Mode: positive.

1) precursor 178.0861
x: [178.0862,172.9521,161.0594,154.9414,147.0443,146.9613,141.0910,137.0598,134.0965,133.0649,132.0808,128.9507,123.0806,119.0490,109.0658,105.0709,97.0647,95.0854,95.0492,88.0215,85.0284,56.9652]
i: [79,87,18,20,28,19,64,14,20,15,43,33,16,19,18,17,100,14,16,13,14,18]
label: ["C10H12NO2+ (precursor)",null,"C10H9O2+ (loss of NH3)",null,"C9H7O2+ (loss of CH5N)",null,null,"C8H9O2+ (loss of C2H3N)","C9H12N+ (loss of CO2)","C9H9O+ (loss of CH3NO)","C9H10N+ (loss of CH2O2)",null,null,"C8H7O+ (loss of C2H5NO)","C7H9O+ (loss of C3H3NO)","C8H9+ (loss of C2H3NO2)","C6H9O+ (loss of C4H3NO)","C7H11+ (loss of C3HNO2)","C6H7O+ (loss of C4H5NO)",null,"C4H5O2+ (loss of C6H7N)",null]
-> Likely formula C10H11NO2 ([M+H]+, ion C10H12NO2+). Confidence 0.90. RT = 0.5 min.
Chance of each structure: 6-Methylcoumarin, Cc1ccc2oc(=O)ccc2c1 as [M+NH4]+ (0.07); CC12C=CC(=O)C(C)(O1)C(C#N)C2 as [M+H]+ (0.04); N-Acetyldopamine, CC(=O)NCCc1ccc(O)c(O)c1 as [M+H-H2O]+ (0.03); something else (0.86)

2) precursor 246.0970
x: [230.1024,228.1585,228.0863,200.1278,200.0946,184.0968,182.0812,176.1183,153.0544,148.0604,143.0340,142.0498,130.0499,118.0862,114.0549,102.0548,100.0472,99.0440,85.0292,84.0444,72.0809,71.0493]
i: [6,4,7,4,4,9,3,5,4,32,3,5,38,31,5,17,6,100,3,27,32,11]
label: [null,null,"C10H14NO5+ (loss of H2O)",null,null,"C9H14NO3+ (loss of CH2O3)",null,null,"C8H9O3+ (loss of C2H7NO3)","C5H10NO4+ (piece *NC(CCC(=O)O)C(=O)O)",null,"C6H8NO3+","C5H8NO3+","C5H12NO2+","C5H8NO2+ (piece *NC(=O)CCC(C)=O)","C4H8NO2+",null,"C5H7O2+ (piece *C(=O)CCC(C)=O)",null,"C4H6NO+","C4H10N+","C4H7O+ (piece *CCC(C)=O)"]
-> [M+H]+ of C10H15NO6, probably 2-(4-oxopentanoylamino)pentanedioic acid, CC(=O)CCC(=O)NC(CCC(=O)O)C(=O)O. Likely class: Carboxylic acids and derivatives. Confidence 0.71. RT = 0.4 min.
Chance of each structure for C10H15NO6 [M+H]+: 2-(4-oxopentanoylamino)pentanedioic acid, CC(=O)CCC(=O)NC(CCC(=O)O)C(=O)O (0.71); something else (0.29)

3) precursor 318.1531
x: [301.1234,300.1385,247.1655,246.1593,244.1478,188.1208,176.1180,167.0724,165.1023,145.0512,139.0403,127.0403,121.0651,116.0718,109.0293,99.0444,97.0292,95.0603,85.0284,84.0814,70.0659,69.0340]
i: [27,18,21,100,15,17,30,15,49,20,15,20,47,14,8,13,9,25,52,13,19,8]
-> Likely formula C14H20O7 ([M+NH4]+, ion C14H24NO7+). RT = 0.6 min

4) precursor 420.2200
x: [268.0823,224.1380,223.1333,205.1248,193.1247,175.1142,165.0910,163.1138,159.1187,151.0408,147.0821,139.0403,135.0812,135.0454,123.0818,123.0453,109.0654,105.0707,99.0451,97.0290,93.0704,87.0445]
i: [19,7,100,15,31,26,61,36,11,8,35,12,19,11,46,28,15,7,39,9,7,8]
label: [null,null,"C13H19O3+",null,null,null,"C10H13O2+",null,null,null,null,null,null,null,null,"C7H7O2+","C7H9O+","C8H9+","C5H7O2+","C5H5O2+","C7H9+","C4H7O2+"]
-> Likely formula C19H30O9 ([M+NH4]+, ion C19H34NO9+). A better scan would help confirm this. Confidence 0.82. RT = 0.6 min

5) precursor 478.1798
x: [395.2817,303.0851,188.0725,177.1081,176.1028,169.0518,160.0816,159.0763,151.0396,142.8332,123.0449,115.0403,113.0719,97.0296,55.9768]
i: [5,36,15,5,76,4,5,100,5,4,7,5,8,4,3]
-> Fragments with one fitting formula: 123.0449 C7H7O2+, 113.0719 C5H9N2O+. RT = 0.7 min

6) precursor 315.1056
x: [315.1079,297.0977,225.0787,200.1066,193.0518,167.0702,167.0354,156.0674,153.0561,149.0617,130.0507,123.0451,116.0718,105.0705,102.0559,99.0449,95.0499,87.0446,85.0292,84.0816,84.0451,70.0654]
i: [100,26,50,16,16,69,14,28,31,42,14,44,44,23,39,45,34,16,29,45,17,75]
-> Fragments with one fitting formula: 123.0451 C7H7O2+, 116.0718 C5H10NO2+, 105.0705 C8H9+, 102.0559 C4H8NO2+, 99.0449 C5H7O2+, 95.0499 C6H7O+, 87.0446 C4H7O2+, 85.0292 C4H5O2+, 84.0816 C5H10N+, 84.0451 C4H6NO+, 70.0654 C4H8N+. Candidate ion formulas, none certain: C13H16N4NaO4+ (score 0.09, explains 94%). RT = 0.5 min

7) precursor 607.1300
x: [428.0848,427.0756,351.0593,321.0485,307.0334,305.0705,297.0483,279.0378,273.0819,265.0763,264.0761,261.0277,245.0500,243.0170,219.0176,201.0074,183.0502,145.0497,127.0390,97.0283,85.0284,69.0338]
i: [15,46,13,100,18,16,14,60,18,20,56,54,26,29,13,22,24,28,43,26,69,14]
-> Fragments with one fitting formula: 85.0284 C4H5O2+. RT = 0.3 min

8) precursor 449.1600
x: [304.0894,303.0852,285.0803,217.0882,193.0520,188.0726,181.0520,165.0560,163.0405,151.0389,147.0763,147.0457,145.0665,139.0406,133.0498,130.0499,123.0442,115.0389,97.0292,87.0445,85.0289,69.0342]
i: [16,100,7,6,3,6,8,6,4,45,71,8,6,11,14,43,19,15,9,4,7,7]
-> Fragments with one fitting formula: 130.0499 C5H8NO3+, 115.0389 C5H7O3+, 97.0292 C5H5O2+, 85.0289 C4H5O2+, 69.0342 C4H5O+. RT = 0.7 min

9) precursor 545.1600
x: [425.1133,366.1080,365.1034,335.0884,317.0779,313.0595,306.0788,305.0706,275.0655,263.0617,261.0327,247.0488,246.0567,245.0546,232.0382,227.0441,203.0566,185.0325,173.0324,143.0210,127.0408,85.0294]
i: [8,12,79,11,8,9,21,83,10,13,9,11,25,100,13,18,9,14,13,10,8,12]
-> Fragments with one fitting formula: 85.0294 C4H5O2+. RT = 0.3 min

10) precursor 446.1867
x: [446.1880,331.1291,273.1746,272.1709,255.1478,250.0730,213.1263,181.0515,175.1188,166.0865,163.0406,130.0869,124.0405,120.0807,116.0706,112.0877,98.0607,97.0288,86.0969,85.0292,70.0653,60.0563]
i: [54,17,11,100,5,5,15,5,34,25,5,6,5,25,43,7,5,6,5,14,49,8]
label: ["C17H28N5O9+ (precursor)",null,null,"C11H22N5O3+",null,null,null,null,"C6H15N4O2+","C9H12NO2+",null,"C6H12NO2+","C6H6NO2+","C8H10N+","C5H10NO2+","C5H10N3+","C5H8NO+","C5H5O2+","C5H12N+","C4H5O2+","C4H8N+",null]
-> Likely formula C17H27N5O9 ([M+H]+, ion C17H28N5O9+). Confidence 0.89. RT = 0.4 min

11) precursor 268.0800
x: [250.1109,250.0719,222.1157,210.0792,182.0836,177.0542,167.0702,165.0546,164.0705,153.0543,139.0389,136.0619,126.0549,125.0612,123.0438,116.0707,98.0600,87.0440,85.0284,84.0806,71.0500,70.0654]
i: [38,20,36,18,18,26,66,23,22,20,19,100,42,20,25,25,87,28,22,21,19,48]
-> Neutral losses: C5H7NO3 to 139.0389. Fragments with one fitting formula: 116.0707 C5H10NO2+, 87.0440 C4H7O2+, 85.0284 C4H5O2+, 84.0806 C5H10N+, 71.0500 C4H7O+, 70.0654 C4H8N+. RT = 0.5 min

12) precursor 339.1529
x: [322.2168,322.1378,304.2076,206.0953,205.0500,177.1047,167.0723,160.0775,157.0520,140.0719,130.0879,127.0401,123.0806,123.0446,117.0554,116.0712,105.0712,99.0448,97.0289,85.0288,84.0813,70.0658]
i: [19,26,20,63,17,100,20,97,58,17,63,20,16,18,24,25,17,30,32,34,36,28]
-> Fragments with one fitting formula: 116.0712 C5H10NO2+, 99.0448 C5H7O2+, 85.0288 C4H5O2+, 84.0813 C5H10N+, 70.0658 C4H8N+. RT = 0.6 min

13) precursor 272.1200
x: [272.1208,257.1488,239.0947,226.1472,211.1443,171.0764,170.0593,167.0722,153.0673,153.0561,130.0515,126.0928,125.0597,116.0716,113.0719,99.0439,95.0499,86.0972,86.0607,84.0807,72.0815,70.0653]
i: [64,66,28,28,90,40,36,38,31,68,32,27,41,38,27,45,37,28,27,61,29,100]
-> Fragments with one fitting formula: 113.0719 C5H9N2O+, 84.0807 C5H10N+, 72.0815 C4H10N+, 70.0653 C4H8N+. RT = 0.5 min

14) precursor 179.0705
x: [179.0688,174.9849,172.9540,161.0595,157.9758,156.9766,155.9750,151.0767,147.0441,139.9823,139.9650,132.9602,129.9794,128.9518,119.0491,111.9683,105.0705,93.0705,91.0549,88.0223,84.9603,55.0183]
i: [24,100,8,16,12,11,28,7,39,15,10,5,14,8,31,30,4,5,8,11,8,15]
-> Likely formula C10H10O3 ([M+H]+, ion C10H11O3+). Some main peaks are unassigned, so the spectrum may be mixed. RT = 0.0 min

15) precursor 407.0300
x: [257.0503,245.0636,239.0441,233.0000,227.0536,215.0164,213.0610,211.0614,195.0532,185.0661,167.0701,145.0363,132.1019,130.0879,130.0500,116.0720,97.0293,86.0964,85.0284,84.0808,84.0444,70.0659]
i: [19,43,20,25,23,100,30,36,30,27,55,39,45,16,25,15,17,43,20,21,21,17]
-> Fragments with one fitting formula: 130.0500 C5H8NO3+, 97.0293 C5H5O2+, 86.0964 C5H12N+, 85.0284 C4H5O2+, 84.0808 C5H10N+, 84.0444 C4H6NO+, 70.0659 C4H8N+. Candidate ion formulas, none certain: C14H16ClN2O8S+ (score 0.11, explains 100%). RT = 0.3 min

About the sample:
Organism: Homo sapiens
MS platform: Q Exactive
Preparation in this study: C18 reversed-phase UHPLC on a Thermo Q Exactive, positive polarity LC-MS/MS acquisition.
Material: feces
Method: C18 RP-UHPLC, positive mode, Q Exactive
Title: ONR HumanStudy
Repository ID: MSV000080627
